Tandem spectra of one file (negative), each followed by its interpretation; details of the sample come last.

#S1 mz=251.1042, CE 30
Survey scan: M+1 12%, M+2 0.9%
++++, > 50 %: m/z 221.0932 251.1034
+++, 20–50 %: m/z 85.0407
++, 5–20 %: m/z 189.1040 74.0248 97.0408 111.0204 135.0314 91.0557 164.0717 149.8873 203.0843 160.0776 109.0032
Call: Likely H-Phe-Ser-OH, NC(Cc1ccccc1)C(=O)NC(CO)C(=O)O or a close isomer (C12H16N2O4, [M-H]-). RT 129 s.
Structure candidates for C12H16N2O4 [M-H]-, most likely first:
- 0.76 H-Phe-Ser-OH, NC(Cc1ccccc1)C(=O)NC(CO)C(=O)O
- 0.24 something else
Peaks:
- 74.0248 C2H4NO2-
- 85.0407 C3H5N2O-
- 91.0557 C7H7-
- 97.0408 C4H5N2O-
- 111.0204 C4H3N2O2-
- 160.0776 C10H10NO-
- 164.0717 C9H10NO2-
- 189.1040 C11H13N2O-
- 221.0932 C11H13N2O3-
- 251.1034 C12H15N2O4- (precursor)

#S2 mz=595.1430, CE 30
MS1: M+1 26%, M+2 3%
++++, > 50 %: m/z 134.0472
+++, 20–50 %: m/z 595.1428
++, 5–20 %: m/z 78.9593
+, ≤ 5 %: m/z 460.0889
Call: [M-H]- of C20H25N10O10P; a weak lead is Nc1ncnc2c1ncn2C1OC(COP(=O)(O)OC2C(CO)OC(n3cnc4c(N)ncnc43)C2O)C(O)C1O or something close to it. Class: Purine nucleotides. RT 131 s.
Structure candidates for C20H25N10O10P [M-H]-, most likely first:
- 0.41 Nc1ncnc2c1ncn2C1OC(COP(=O)(O)OC2C(CO)OC(n3cnc4c(N)ncnc43)C2O)C(O)C1O
- 0.09 Nc1ncnc2c1ncn2C1OC(COP(=O)(O)OCC2OC(n3cnc4c(N)ncnc43)C(O)C2O)C(O)C1O
- 0.08 Nc1ncnc2c1ncn2C1OC(COP(=O)(O)OC2C(O)C(CO)OC2n2cnc3c(N)ncnc32)C(O)C1O
- 0.06 COC1OC(n2cnc3c(N)ncnc32)C(O)C1OP(=O)(O)OCC1OC(n2cnc3c(N)ncnc32)C(O)C1O
- 0.36 something else
Peaks:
- 78.9593 O3P-
- 134.0472 C5H4N5-
- 595.1428 C20H24N10O10P- (precursor)

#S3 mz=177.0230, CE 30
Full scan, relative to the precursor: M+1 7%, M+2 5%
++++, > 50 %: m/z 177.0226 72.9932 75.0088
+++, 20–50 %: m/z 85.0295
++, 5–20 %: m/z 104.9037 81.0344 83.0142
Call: Tentatively 2,3-dihydroxy-5-methylthio-4-pentenoic acid, CSC=CC(O)C(O)C(=O)O (C6H10O4S, [M-H]-). RT 146 s.
Structure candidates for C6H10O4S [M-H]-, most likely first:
- 0.55 2,3-dihydroxy-5-methylthio-4-pentenoic acid, CSC=CC(O)C(O)C(=O)O
- 0.04 3-hydroxy-5-methylsulfanyloxolane-2-carboxylic acid, CSC1CC(O)C(C(=O)O)O1
- 0.41 something else
Peaks:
- 72.9932 C2HO3-
- 75.0088 C2H3O3-
- 81.0344 C5H5O-
- 83.0142 C4H3O2-
- 85.0295 C4H5O2-
- 177.0226 C6H9O4S- (precursor)

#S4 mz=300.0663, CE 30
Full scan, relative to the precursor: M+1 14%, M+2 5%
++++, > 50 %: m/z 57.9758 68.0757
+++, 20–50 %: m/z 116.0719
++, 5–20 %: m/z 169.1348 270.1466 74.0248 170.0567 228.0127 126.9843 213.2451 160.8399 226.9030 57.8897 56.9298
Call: No confident formula. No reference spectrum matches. RT 154 s.

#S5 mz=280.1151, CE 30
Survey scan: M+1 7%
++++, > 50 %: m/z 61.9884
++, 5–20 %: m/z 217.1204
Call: Best ion formula, uncertain: C9H18N3O7-. RT 162 s.

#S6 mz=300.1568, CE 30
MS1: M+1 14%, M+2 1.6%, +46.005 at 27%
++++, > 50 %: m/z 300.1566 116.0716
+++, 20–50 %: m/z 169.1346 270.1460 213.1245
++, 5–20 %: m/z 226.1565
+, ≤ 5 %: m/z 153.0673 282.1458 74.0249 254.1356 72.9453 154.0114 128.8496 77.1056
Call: Likely Ser-Pro-Val, CC(C)C(NC(=O)C1CCCN1C(=O)C(N)CO)C(=O)O or a close isomer (C13H23N3O5, [M-H]-). RT 171 s.
Structure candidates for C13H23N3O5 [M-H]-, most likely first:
- 0.71 Ser-Pro-Val, CC(C)C(NC(=O)C1CCCN1C(=O)C(N)CO)C(=O)O
- 0.29 something else
Peaks:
- 74.0249 C2H4NO2-
- 116.0716 C5H10NO2-
- 153.0673 C7H9N2O2-
- 169.1346 C9H17N2O-
- 213.1245 C10H17N2O3-
- 226.1565 C11H20N3O2-
- 270.1460 C12H20N3O4-
- 282.1458 C13H20N3O4-
- 300.1566 C13H22N3O5- (precursor)

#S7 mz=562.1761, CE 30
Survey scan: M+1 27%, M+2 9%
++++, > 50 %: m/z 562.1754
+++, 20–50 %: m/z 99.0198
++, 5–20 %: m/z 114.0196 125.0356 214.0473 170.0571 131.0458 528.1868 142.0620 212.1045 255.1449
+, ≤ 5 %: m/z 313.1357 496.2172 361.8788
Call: Neutral losses: H2S to 528.1868. No confident formula. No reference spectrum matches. RT 177 s.

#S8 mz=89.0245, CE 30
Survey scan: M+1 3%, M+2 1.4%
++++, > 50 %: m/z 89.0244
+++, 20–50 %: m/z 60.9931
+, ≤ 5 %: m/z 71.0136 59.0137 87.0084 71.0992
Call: Likely Dihydroxyacetone, O=C(CO)CO or a close isomer (C3H6O3, [M-H]-). RT 194 s.
Structure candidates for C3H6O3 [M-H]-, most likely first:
- 0.18 Dihydroxyacetone, O=C(CO)CO
- 0.15 Lactic acid, CC(O)C(=O)O
- 0.07 3-hydroxypropionic acid, O=C(O)CCO
- 0.60 something else
Peaks:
- 59.0137 C2H3O2-
- 60.9931 CHO3-
- 71.0136 C3H3O2-
- 89.0244 C3H5O3- (precursor)

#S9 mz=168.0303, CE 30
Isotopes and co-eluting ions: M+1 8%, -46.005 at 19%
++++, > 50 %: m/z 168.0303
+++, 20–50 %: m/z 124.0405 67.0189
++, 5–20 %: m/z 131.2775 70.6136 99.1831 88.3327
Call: Ion formula C7H6NO4-; adduct and structure open. RT 201 s.
Peaks:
- 67.0189 C4H3O-
- 124.0405 C6H6NO2-
- 168.0303 C7H6NO4- (precursor)

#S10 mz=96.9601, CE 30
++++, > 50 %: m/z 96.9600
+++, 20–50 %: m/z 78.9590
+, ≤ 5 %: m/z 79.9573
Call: Reads as inorganic or metal-containing ion. RT 215 s.

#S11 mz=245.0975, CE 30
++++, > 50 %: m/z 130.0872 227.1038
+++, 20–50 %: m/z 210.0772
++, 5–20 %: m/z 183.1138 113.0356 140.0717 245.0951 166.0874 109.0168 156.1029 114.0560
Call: No confident formula. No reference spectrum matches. The spectrum may be mixed. RT 229 s.

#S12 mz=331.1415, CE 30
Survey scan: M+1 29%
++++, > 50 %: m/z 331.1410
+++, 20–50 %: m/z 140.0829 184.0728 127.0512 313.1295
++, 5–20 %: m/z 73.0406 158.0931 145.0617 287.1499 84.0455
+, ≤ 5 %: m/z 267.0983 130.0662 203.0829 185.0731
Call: Likely tryptophylglutamine, NC(=O)CCC(NC(=O)C(N)Cc1c[nH]c2ccccc12)C(=O)O or a close isomer (C16H20N4O4, [M-H]-). RT 232 s.
Structure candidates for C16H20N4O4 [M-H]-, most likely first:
- 0.80 tryptophylglutamine, NC(=O)CCC(NC(=O)C(N)Cc1c[nH]c2ccccc12)C(=O)O
- 0.20 something else
Peaks:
- 73.0406 C2H5N2O-
- 84.0455 C4H6NO-
- 127.0512 C5H7N2O2-
- 130.0662 C9H8N-
- 140.0829 C6H10N3O-
- 145.0617 C5H9N2O3-
- 158.0931 C6H12N3O2-
- 184.0728 C7H10N3O3-
- 203.0829 C11H11N2O2-
- 313.1295 C16H17N4O3-
- 331.1410 C16H19N4O4- (precursor)

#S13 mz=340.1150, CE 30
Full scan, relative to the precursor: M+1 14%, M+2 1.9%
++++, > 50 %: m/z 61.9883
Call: Best ion formula, uncertain: C15H20N3O4S-. The selected precursor is its M+2 isotope peak. RT 235 s.

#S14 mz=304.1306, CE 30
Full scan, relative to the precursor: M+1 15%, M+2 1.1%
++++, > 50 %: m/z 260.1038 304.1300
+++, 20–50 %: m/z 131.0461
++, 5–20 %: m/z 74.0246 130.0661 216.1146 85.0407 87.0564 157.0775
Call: [M-H]- of C15H19N3O4; a weak lead is Thr-Trp, CC(O)C(N)C(=O)NC(Cc1c[nH]c2ccccc12)C(=O)O or something close to it. RT 240 s.
Structure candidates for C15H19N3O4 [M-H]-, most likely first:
- 0.38 Thr-Trp, CC(O)C(N)C(=O)NC(Cc1c[nH]c2ccccc12)C(=O)O
- 0.62 something else
Peaks:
- 74.0246 C2H4NO2-
- 85.0407 C3H5N2O-
- 87.0564 C3H7N2O-
- 130.0661 C9H8N-
- 131.0461 C4H7N2O3-
- 157.0775 C10H9N2-
- 216.1146 C12H14N3O-
- 260.1038 C13H14N3O3-
- 304.1300 C15H18N3O4- (precursor)

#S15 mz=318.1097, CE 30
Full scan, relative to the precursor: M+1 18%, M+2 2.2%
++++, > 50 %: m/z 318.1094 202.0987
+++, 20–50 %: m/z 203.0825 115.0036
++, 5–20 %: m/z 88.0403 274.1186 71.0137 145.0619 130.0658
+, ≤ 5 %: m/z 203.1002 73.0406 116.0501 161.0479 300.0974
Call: Likely Tryptophyl-Aspartate, NC(Cc1c[nH]c2ccccc12)C(=O)NC(CC(=O)O)C(=O)O or a close isomer (C15H17N3O5, [M-H]-). RT 247 s.
Structure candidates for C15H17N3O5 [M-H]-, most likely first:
- 0.80 Tryptophyl-Aspartate, NC(Cc1c[nH]c2ccccc12)C(=O)NC(CC(=O)O)C(=O)O
- 0.20 something else
Peaks:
- 71.0137 C3H3O2-
- 73.0406 C2H5N2O-
- 88.0403 C3H6NO2-
- 115.0036 C4H3O4-
- 116.0501 C8H6N-
- 130.0658 C9H8N-
- 145.0619 C5H9N2O3-
- 202.0987 C11H12N3O-
- 203.0825 C11H11N2O2-
- 318.1094 C15H16N3O5- (precursor)

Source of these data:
MS platform: Thermo Scientific Q Exactive Plus
